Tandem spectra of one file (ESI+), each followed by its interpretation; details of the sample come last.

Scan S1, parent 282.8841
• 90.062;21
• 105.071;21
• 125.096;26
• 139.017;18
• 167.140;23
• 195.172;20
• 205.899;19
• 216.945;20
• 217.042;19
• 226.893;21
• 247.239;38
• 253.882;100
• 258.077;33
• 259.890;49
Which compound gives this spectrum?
Unknown. Eluted at 10.5 min.

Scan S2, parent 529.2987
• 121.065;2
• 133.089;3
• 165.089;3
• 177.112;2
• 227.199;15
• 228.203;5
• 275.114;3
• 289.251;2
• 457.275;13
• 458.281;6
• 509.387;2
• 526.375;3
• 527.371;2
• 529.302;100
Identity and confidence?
Fragments with one fitting formula: 121.065 C8H9O+. Eluted at 5.7 min.

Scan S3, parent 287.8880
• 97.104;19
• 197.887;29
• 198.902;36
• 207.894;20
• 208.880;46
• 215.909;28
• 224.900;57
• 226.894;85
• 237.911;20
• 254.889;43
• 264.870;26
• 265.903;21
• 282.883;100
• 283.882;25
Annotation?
Likely inorganic or metal-containing ion. Confidence 0.65. Eluted at 10.4 min.

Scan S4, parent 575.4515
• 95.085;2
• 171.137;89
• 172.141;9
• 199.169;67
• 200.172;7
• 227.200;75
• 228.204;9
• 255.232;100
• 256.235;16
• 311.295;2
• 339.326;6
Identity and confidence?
Ion formula probably C32H63O8+. Confidence 0.64. Eluted at 8.1 min.
Candidates for C32H62O8 [M+H]+, with the chance of each: 0.16 CCCCCCCCCCCCCC(=O)OCCOCCOCCOCCOCCOC(=O)CCCCCCC (in silico) | 0.84 none of these
Peak assignments: 171.137 C10H19O2+ | 199.169 C12H23O2+ | 227.200 C14H27O2+ | 255.232 C16H31O2+

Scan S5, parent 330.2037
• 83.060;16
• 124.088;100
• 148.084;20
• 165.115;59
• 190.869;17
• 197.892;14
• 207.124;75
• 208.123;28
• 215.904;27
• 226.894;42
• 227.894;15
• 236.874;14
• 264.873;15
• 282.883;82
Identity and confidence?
Fragments with one fitting formula: 83.060 C4H7N2+. Eluted at 10.1 min.

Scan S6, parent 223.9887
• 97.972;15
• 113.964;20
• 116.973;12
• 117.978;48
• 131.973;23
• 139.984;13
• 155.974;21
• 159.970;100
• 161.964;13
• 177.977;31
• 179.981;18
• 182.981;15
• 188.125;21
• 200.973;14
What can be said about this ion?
Likely inorganic or metal-containing ion. Confidence 0.65. Eluted at 10.2 min.

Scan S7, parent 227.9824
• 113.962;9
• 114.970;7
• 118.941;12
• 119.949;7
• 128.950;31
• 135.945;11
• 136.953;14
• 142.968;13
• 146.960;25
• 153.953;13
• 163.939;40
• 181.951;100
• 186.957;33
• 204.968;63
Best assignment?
Likely inorganic or metal-containing ion. Confidence 0.80. Eluted at 10.5 min.

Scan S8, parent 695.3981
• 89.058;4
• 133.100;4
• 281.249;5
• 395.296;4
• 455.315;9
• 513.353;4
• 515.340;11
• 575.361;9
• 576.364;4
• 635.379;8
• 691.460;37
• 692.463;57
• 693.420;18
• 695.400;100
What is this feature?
Fragments with one fitting formula: 133.100 C10H13+. Eluted at 6.1 min.

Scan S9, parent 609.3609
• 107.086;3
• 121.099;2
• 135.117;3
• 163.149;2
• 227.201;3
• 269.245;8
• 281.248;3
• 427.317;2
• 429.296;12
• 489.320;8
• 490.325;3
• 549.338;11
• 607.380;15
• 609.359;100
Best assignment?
Neutral losses: C2H4O2 to 549.338, C6H12O6 to 429.296. Fragments with one fitting formula: 135.117 C10H15+, 107.086 C8H11+. Eluted at 6.2 min.

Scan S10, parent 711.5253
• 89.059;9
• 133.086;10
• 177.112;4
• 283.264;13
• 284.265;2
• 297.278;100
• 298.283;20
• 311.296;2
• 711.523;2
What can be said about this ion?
Fragments with one fitting formula: 133.086 C6H13O3+, 89.059 C4H9O2+. Eluted at 7.0 min.

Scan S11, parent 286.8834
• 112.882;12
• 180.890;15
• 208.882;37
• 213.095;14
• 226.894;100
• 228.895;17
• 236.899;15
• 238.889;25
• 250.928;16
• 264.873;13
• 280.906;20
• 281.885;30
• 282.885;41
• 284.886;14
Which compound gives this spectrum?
Likely inorganic or metal-containing ion. Confidence 0.65. Eluted at 10.2 min.

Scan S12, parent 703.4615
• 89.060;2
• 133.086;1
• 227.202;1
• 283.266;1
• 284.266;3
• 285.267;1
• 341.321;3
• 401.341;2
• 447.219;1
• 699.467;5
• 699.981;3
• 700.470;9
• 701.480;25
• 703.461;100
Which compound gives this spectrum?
Fragments with one fitting formula: 133.086 C6H13O3+, 89.060 C4H9O2+. Eluted at 7.0 min.

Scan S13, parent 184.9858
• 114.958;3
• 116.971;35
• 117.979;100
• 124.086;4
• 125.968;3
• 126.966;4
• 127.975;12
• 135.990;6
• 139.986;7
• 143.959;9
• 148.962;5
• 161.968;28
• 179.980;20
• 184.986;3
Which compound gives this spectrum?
Likely inorganic or metal-containing ion. Confidence 0.80. Eluted at 10.2 min.

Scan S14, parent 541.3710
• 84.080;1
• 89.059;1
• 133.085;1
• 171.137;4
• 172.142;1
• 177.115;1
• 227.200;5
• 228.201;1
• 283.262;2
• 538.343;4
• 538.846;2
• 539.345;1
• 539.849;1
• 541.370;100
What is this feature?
Fragments with one fitting formula: 171.137 C10H19O2+, 89.059 C4H9O2+, 84.080 C5H10N+. Often a marker: 89.059 (polyethylene glycol unit); isomers are possible. Eluted at 6.9 min.

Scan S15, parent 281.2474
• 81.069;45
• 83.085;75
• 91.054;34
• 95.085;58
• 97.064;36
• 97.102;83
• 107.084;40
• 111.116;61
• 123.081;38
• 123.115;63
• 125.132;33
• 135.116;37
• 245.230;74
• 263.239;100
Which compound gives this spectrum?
Ion formula C18H33O2+; adduct and structure open. A better scan would help confirm this. Eluted at 6.4 min.

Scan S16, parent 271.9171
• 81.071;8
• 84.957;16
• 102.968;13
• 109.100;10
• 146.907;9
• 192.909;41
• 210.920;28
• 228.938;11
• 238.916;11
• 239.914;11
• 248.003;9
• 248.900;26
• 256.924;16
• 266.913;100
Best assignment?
Likely inorganic or metal-containing ion. Confidence 0.65. Eluted at 10.3 min.

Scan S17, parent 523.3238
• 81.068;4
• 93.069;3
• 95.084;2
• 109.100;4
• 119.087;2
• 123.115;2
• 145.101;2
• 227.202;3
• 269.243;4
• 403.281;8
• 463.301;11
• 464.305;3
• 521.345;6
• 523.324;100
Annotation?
Ion formula probably C27H48NaO8+. A better scan would help confirm this. Eluted at 6.2 min.

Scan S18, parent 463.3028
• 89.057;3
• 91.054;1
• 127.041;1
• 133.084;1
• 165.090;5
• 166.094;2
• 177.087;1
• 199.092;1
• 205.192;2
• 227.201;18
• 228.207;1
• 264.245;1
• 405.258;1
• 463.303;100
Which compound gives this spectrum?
Ion formula probably C27H43O6+. May be an in-source fragment. Eluted at 5.4 min.

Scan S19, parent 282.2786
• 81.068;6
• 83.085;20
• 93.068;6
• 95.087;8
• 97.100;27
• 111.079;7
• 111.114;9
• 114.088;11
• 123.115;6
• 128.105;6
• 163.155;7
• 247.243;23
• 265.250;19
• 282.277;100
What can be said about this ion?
Ion formula C18H36NO+; adduct and structure open. A better scan would help confirm this. Eluted at 6.3 min.

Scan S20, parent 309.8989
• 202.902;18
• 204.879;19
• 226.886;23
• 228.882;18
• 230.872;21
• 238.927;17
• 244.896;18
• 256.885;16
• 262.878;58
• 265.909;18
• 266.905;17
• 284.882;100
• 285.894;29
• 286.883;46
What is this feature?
Likely inorganic or metal-containing ion. Confidence 0.65. Eluted at 10.2 min.

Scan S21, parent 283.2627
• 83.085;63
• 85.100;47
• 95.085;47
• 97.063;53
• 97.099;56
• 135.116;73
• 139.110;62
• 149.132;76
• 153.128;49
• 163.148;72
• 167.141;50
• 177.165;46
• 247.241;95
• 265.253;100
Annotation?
Ion formula C18H35O2+; adduct and structure open. Confidence 1.00. Eluted at 5.3 min.
Peak assignments: 83.085 C6H11+ | 85.100 C6H13+ | 95.085 C7H11+ | 97.063 C6H9O+ | 135.116 C10H15+ | 139.110 C9H15O+ | 149.132 C11H17+ | 247.241 C18H31+

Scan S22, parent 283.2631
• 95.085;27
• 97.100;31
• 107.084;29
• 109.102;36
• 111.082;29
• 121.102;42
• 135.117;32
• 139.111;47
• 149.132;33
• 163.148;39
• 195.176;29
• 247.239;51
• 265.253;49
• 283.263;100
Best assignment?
Ion formula C18H35O2+; adduct and structure open. Eluted at 6.9 min.

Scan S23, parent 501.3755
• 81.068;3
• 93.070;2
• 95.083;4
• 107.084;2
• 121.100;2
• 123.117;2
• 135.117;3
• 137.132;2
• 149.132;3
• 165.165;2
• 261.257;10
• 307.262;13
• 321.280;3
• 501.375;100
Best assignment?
Fragments with one fitting formula: 149.132 C11H17+, 137.132 C10H17+, 135.117 C10H15+, 121.100 C9H13+, 93.070 C7H9+. Eluted at 6.3 min.

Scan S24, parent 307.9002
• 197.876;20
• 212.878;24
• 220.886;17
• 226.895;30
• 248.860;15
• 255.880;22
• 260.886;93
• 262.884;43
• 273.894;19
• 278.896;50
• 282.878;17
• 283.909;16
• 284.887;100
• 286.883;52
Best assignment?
Likely inorganic or metal-containing ion. Confidence 0.65. Eluted at 10.2 min.

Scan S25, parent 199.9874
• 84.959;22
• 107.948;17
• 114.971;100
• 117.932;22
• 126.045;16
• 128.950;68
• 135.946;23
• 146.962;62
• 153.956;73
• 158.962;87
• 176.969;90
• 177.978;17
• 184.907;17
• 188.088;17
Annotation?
Likely inorganic or metal-containing ion. Confidence 0.80. Eluted at 10.4 min.

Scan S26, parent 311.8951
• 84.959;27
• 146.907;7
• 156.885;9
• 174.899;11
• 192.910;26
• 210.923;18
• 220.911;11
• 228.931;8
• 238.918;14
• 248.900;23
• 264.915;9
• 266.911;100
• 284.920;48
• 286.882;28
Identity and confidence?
Likely inorganic or metal-containing ion. Confidence 0.80. Eluted at 10.2 min.

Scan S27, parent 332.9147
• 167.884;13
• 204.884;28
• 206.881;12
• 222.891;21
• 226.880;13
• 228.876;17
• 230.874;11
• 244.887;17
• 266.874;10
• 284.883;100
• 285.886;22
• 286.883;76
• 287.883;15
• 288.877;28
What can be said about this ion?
Likely inorganic or metal-containing ion. Confidence 0.80. Eluted at 10.2 min.

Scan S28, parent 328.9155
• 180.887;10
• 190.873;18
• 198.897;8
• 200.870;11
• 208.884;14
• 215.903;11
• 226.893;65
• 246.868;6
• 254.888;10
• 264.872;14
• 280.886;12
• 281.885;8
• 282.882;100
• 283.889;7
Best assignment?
Likely inorganic or metal-containing ion. Confidence 0.80. Eluted at 10.3 min.

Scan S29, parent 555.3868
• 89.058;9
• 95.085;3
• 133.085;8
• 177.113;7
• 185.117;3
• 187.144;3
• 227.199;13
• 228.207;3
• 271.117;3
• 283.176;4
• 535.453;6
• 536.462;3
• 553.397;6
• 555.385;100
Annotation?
Fragments with one fitting formula: 133.085 C6H13O3+, 95.085 C7H11+. Often a marker: 133.085 (polyethylene glycol unit); isomers are possible. Eluted at 7.8 min.

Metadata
Species: Homo sapiens
Acquired on: maXis
Preparation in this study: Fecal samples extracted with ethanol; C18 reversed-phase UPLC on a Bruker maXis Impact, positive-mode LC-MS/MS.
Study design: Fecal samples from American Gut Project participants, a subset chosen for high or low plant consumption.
This injection: material: feces; method: C18 RP-UPLC, Bruker maXis Impact, positive mode; extract: ethanol
Project: AGP high/low plant consumption subset
Keywords: fecal, human
Repository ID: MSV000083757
